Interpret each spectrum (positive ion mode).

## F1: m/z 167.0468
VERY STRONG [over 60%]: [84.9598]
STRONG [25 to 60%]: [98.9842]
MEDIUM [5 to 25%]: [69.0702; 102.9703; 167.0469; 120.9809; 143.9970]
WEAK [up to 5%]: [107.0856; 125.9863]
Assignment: Best ion formula, uncertain: C10H8NaO+. Another ion of the same compound would help confirm this. Much of the strong signal is not assigned to this ion. It comes off at 2.4 min.

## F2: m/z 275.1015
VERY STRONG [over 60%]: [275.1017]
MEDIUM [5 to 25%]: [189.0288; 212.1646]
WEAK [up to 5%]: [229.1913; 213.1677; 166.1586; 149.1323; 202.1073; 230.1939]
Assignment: Best ion formula, uncertain: C14H15N2O4+. A better scan would help confirm this. It comes off at 2.4 min.

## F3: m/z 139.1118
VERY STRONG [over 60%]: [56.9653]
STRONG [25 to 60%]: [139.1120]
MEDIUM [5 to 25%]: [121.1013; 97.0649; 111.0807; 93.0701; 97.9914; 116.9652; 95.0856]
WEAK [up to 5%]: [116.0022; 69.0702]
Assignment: Composition C9H15O+; not identified further. Much of the strong signal is not assigned to this ion. It comes off at 2.5 min.

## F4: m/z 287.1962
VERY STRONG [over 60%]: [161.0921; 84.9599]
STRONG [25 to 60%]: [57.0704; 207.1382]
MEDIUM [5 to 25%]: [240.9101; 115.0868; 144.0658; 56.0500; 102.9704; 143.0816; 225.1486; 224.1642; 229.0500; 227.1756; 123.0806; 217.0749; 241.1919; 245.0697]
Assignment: Best ion formula, uncertain: C14H27N2O4+. Class: Carboxylic acids and derivatives. Estimated probability 0.84. It comes off at 2.5 min.
Peak assignments: 56.0500 = C3H6N+ | 57.0704 = C4H9+ | 115.0868 = C5H11N2O+ loss of C9H16O3 | 123.0806 = C8H11O+ loss of C6H16N2O3 | 143.0816 = C6H11N2O2+ loss of C8H16O2 | 144.0658 = C6H10NO3+ loss of C8H17NO | 161.0921 = C6H13N2O3+ loss of C8H14O | 207.1382 = C13H19O2+ loss of CH8N2O2 | 224.1642 = C13H22NO2+ loss of CH5NO2 | 225.1486 = C13H21O3+ loss of CH6N2O | 227.1756 = C12H23N2O2+ loss of C2H4O2 | 241.1919 = C13H25N2O2+ loss of CH2O2

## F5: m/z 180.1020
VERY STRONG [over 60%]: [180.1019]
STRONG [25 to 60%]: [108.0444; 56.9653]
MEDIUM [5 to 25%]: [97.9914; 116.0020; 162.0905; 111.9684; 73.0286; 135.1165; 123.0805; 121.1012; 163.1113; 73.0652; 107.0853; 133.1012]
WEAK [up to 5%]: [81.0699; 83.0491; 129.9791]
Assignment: Composition C10H14NO2+; not identified further. It comes off at 2.6 min.

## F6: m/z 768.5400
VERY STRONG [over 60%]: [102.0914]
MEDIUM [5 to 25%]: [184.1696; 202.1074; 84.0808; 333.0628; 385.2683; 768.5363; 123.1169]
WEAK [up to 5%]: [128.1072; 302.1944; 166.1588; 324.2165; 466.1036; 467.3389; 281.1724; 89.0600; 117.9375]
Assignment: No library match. No confident formula. Fragments with one fitting formula: 123.1169 C9H15+, 84.0808 C5H10N+. It comes off at 2.6 min.

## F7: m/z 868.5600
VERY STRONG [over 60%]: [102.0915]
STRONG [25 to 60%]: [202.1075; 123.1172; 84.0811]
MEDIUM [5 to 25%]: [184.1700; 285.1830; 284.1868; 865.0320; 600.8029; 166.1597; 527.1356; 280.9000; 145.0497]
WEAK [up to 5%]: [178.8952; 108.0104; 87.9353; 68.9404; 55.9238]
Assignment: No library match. No confident formula. Fragments with one fitting formula: 166.1597 C11H20N+, 123.1172 C9H15+, 102.0915 C5H12NO+, 84.0811 C5H10N+. Possible markers: 84.0811 (lysine or pipecolate immonium). It comes off at 2.7 min.

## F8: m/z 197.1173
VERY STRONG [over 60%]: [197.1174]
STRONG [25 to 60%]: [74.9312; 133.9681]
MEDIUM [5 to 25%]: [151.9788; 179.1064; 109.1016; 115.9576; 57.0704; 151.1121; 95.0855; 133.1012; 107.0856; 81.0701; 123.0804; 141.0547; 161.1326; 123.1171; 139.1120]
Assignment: Composition C11H17O3+; not identified further. Estimated probability 0.99. It comes off at 2.7 min.
Peak assignments: 57.0704 = C4H9+ loss of C7H8O3 | 81.0701 = C6H9+ loss of C5H8O3 | 95.0855 = C7H11+ loss of C4H6O3 | 107.0856 = C8H11+ loss of C3H6O3 | 109.1016 = C8H13+ loss of C3H4O3 | 123.0804 = C8H11O+ loss of C3H6O2 | 123.1171 = C9H15+ loss of C2H2O3 | 133.1012 = C10H13+ loss of CH2O2 + H2O | 139.1120 = C9H15O+ loss of C2H2O2 | 141.0547 = C7H9O3+ loss of C4H8 | 151.1121 = C10H15O+ loss of CH2O2 | 179.1064 = C11H15O2+ loss of H2O | 197.1174 = C11H17O3+ precursor

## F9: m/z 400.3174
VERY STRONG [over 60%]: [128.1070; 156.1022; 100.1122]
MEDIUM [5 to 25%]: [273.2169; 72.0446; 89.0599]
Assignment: Likely formula C21H41N3O4 ([M+H]+, ion C21H42N3O4+). Class: Carboxylic acids and derivatives. Estimated probability 0.80. It comes off at 2.7 min.
Peak assignments: 72.0446 = C3H6NO+ | 100.1122 = C6H14N+ | 128.1070 = C7H14NO+ | 156.1022 = C8H14NO2+ | 273.2169 = C14H29N2O3+ loss of C7H13NO

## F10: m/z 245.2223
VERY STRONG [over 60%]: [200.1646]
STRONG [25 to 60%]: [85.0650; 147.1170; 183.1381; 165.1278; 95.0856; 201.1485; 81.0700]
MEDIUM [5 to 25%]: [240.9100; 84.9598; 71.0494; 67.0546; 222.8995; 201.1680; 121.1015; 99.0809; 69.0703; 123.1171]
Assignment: Best ion formula, uncertain: C13H29N2O2+. Another ion of the same compound would help confirm this. Estimated probability 0.81. It comes off at 2.7 min.
Peak assignments: 67.0546 = C5H7+ loss of C8H22N2O2 | 69.0703 = C5H9+ loss of C8H20N2O2 | 71.0494 = C4H7O+ loss of C9H22N2O | 81.0700 = C6H9+ loss of C7H20N2O2 | 85.0650 = C5H9O+ loss of C8H20N2O | 95.0856 = C7H11+ loss of C6H18N2O2 | 99.0809 = C6H11O+ loss of C7H18N2O | 121.1015 = C9H13+ loss of C4H16N2O2 | 123.1171 = C9H15+ loss of C4H14N2O2 | 200.1646 = C11H22NO2+ loss of C2H7N

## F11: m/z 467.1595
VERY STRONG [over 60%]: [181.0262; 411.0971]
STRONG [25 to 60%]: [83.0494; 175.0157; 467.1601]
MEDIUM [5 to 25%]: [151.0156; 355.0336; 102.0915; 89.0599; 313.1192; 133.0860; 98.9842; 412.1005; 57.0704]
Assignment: Best ion formula, uncertain: C19H33O9P2+. Estimated probability 0.51. It comes off at 2.7 min.
Peak assignments: 57.0704 = C4H9+ | 83.0494 = C5H7O+ | 89.0599 = C4H9O2+ | 98.9842 = H4O4P+ | 133.0860 = C6H13O3+ | 151.0156 = C4H8O4P+ | 175.0157 = C6H8O4P+ | 181.0262 = C5H10O5P+ | 313.1192 = C15H22O5P+ loss of C4H11O4P | 355.0336 = C11H17O9P2+ loss of C8H16 | 411.0971 = C15H25O9P2+ loss of C4H8 | 467.1601 = C19H33O9P2+ precursor

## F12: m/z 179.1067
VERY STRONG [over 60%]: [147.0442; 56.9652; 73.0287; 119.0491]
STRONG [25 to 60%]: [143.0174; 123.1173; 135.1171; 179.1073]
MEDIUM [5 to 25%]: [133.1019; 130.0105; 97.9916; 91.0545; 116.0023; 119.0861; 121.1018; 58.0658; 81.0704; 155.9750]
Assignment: Composition C11H15O2+; not identified further. It comes off at 2.8 min.

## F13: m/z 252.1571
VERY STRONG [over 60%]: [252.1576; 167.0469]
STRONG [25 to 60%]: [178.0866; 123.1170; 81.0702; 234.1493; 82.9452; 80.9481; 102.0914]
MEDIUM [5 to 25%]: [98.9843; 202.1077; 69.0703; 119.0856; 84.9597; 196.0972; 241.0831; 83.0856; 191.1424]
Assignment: Composition C12H23NNaO3+; not identified further. Another ion of the same compound would help confirm this. It comes off at 2.8 min.

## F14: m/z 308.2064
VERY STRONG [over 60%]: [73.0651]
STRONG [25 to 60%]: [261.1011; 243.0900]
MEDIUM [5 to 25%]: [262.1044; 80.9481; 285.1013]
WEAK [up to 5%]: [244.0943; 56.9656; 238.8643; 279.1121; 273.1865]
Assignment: Best ion formula, uncertain: C14H30NO6+. It comes off at 2.8 min.

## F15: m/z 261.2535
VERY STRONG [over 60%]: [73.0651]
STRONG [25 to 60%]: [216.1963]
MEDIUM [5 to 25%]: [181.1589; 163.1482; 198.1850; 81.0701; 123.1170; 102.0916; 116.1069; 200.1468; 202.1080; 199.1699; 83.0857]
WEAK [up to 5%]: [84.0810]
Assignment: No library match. Ranked ion formulas (unconfirmed): C14H33N2O2+ (score 0.20, explains 72%). Mass differences fit C2H7N to 216.1963. Fragments with one fitting formula: 102.0916 C5H12NO+, 83.0857 C6H11+, 73.0651 C4H9O+. It comes off at 2.9 min.

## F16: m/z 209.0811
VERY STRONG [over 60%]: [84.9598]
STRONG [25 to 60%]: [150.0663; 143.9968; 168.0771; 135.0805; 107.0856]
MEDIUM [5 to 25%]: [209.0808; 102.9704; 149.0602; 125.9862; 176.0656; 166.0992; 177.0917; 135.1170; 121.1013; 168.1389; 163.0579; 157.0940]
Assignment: Best ion formula, uncertain: C11H13O4+. It comes off at 2.9 min.

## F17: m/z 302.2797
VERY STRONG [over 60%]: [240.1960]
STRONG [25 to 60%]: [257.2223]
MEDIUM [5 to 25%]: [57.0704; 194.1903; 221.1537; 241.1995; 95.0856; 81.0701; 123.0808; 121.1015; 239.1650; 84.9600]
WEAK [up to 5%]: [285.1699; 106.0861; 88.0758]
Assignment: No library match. No confident formula. Mass differences fit C2H7N to 257.2223. Fragments with one fitting formula: 95.0856 C7H11+, 81.0701 C6H9+, 57.0704 C4H9+. It comes off at 2.9 min.

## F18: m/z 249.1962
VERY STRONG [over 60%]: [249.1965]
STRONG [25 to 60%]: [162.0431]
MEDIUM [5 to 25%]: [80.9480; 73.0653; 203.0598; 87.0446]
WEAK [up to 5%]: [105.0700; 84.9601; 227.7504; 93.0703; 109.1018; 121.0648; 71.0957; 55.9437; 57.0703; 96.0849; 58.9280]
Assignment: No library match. No confident formula. Fragments with one fitting formula: 109.1018 C8H13+, 105.0700 C8H9+, 93.0703 C7H9+, 73.0653 C4H9O+, 57.0703 C4H9+. It comes off at 2.9 min.

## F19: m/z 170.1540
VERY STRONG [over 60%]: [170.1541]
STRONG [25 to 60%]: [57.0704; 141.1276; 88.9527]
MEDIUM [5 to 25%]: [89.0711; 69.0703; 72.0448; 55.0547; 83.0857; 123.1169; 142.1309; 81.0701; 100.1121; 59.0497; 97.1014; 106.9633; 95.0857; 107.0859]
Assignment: Likely formula C10H19NO ([M+H]+, ion C10H20NO+). Estimated probability 0.84. It comes off at 2.9 min.
Peak assignments: 55.0547 = C4H7+ loss of C6H13NO | 57.0704 = C4H9+ loss of C6H11NO | 59.0497 = C3H7O+ loss of C7H13N | 69.0703 = C5H9+ loss of C5H11NO | 72.0448 = C3H6NO+ loss of C7H14 | 81.0701 = C6H9+ loss of C4H11NO | 83.0857 = C6H11+ loss of C4H9NO | 95.0857 = C7H11+ loss of C3H9NO | 97.1014 = C7H13+ loss of C3H7NO | 100.1121 = C6H14N+ loss of C4H6O | 107.0859 = C8H11+ loss of C2H9NO | 123.1169 = C9H15+ loss of CH5NO | 141.1276 = C9H17O+ loss of CH3N | 170.1541 = C10H20NO+ precursor

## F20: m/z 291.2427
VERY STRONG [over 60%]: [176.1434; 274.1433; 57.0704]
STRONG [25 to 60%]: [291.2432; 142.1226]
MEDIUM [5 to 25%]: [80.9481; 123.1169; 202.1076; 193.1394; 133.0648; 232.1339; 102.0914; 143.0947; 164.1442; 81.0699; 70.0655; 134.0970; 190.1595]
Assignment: Best ion formula, uncertain: C18H31N2O+. Estimated probability 0.60. It comes off at 3.0 min.
Peak assignments: 57.0704 = C4H9+ | 70.0655 = C4H8N+ | 81.0699 = C6H9+ | 102.0914 = C5H12NO+ loss of C13H19N | 123.1169 = C9H15+ loss of C9H16N2O | 133.0648 = C9H9O+ loss of C9H22N2 | 134.0970 = C9H12N+ loss of C9H19NO | 142.1226 = C8H16NO+ loss of C10H15N | 164.1442 = C11H18N+ loss of C7H13NO | 176.1434 = C12H18N+ loss of C6H13NO | 190.1595 = C13H20N+ loss of C5H11NO | 291.2432 = C18H31N2O+ precursor

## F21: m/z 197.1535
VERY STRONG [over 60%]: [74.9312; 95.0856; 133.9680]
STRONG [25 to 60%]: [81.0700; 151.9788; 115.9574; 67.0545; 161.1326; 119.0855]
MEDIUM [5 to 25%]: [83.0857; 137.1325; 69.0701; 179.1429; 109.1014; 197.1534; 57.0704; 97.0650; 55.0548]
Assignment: Composition C12H21O2+; not identified further. Estimated probability 1.00. It comes off at 3.0 min.
Peak assignments: 55.0548 = C4H7+ loss of C8H14O2 | 57.0704 = C4H9+ loss of C8H12O2 | 67.0545 = C5H7+ loss of C7H14O2 | 69.0701 = C5H9+ loss of C7H12O2 | 81.0700 = C6H9+ loss of C6H12O2 | 83.0857 = C6H11+ loss of C6H10O2 | 95.0856 = C7H11+ loss of C5H10O2 | 97.0650 = C6H9O+ loss of C6H12O | 109.1014 = C8H13+ loss of C4H8O2 | 119.0855 = C9H11+ loss of C3H10O2 | 137.1325 = C10H17+ loss of C2H4O2 | 161.1326 = C12H17+ loss of 2 H2O | 179.1429 = C12H19O+ loss of H2O | 197.1534 = C12H21O2+ precursor

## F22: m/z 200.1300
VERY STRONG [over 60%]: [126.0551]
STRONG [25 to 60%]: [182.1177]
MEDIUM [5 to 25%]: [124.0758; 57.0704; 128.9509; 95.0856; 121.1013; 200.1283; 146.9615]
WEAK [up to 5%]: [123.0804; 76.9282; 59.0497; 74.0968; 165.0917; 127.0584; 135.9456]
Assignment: Likely formula C10H17NO3 ([M+H]+, ion C10H18NO3+). Estimated probability 0.78. It comes off at 3.0 min.
Peak assignments: 57.0704 = C4H9+ loss of C6H9NO3 | 59.0497 = C3H7O+ loss of C7H11NO2 | 95.0856 = C7H11+ loss of C3H7NO3 | 121.1013 = C9H13+ loss of CH5NO3 | 123.0804 = C8H11O+ loss of C2H7NO2 | 124.0758 = C7H10NO+ loss of C3H8O2 | 126.0551 = C6H8NO2+ loss of C4H10O | 182.1177 = C10H16NO2+ loss of H2O | 200.1283 = C10H18NO3+ precursor

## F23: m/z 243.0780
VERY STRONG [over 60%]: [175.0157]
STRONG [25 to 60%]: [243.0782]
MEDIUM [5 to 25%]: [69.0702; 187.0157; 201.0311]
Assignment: Likely formula C11H15O4P ([M+H]+, ion C11H16O4P+). Class: Organic phosphoric acids and derivatives. Estimated probability 0.78. It comes off at 3.1 min.
Peak assignments: 69.0702 = C5H9+ loss of C6H7O4P | 175.0157 = C6H8O4P+ loss of C5H8 | 187.0157 = C7H8O4P+ loss of C4H8 | 201.0311 = C8H10O4P+ loss of C3H6 | 243.0782 = C11H16O4P+ precursor
Possible structures for C11H15O4P [M+H]+ (probability): CC1(C)COP(=O)(Oc2ccccc2)OC1 (0.49) | CC1(C)CCOP(=O)(Oc2ccccc2)O1 (0.08) | CC1CC(C)OP(=O)(Oc2ccccc2)O1 (0.03) | other (0.40)

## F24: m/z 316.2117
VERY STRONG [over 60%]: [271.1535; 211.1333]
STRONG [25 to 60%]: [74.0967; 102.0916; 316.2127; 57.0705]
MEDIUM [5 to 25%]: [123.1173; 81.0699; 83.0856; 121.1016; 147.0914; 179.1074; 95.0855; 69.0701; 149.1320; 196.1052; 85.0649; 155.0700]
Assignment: Best ion formula, uncertain: C16H30NO5+. Estimated probability 0.73. It comes off at 3.1 min.
Peak assignments: 57.0705 = C4H9+ | 69.0701 = C5H9+ | 74.0967 = C4H12N+ | 81.0699 = C6H9+ | 83.0856 = C6H11+ | 85.0649 = C5H9O+ | 95.0855 = C7H11+ | 102.0916 = C5H12NO+ | 121.1016 = C9H13+ loss of C7H17NO5 | 123.1173 = C9H15+ loss of C7H15NO5 | 149.1320 = C11H17+ loss of C5H13NO5 | 155.0700 = C8H11O3+ loss of C8H19NO2 | 211.1333 = C12H19O3+ loss of C4H11NO2 | 271.1535 = C14H23O5+ loss of C2H7N | 316.2127 = C16H30NO5+ precursor

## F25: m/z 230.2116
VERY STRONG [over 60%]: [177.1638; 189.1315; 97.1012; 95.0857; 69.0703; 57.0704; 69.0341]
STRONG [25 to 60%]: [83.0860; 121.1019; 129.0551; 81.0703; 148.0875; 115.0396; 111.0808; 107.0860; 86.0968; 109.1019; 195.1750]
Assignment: Best ion formula, uncertain: C13H28NO2+. Estimated probability 0.80. It comes off at 3.1 min.
Peak assignments: 57.0704 = C4H9+ loss of C9H19NO2 | 69.0341 = C4H5O+ loss of C9H23NO | 69.0703 = C5H9+ loss of C8H19NO2 | 81.0703 = C6H9+ loss of C7H19NO2 | 83.0860 = C6H11+ loss of C7H17NO2 | 95.0857 = C7H11+ loss of C6H17NO2 | 97.1012 = C7H13+ loss of C6H15NO2 | 107.0860 = C8H11+ loss of C5H17NO2 | 109.1019 = C8H13+ loss of C5H15NO2 | 111.0808 = C7H11O+ loss of C6H17NO | 121.1019 = C9H13+ loss of C4H15NO2 | 177.1638 = C13H21+ loss of 2 H2O + NH3 | 195.1750 = C13H23O+ loss of H2O + NH3

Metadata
Source given for the study: environmental samples
Acquired on: Q Exactive
Preparation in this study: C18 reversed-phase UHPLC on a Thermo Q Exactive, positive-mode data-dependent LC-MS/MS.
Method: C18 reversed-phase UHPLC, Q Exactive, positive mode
Study: EMP 500 Metabolomics
MassIVE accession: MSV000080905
